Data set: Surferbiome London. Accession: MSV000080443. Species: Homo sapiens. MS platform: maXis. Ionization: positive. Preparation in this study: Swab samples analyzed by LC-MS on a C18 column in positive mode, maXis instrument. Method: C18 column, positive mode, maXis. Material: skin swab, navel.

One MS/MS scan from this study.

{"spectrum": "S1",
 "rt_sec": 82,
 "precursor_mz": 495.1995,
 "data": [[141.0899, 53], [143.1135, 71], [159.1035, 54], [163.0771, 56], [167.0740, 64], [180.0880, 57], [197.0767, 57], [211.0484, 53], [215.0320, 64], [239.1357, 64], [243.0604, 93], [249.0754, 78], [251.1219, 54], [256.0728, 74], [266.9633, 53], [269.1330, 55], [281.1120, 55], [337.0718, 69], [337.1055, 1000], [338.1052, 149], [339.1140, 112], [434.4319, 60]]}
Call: Formula: undetermined. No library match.
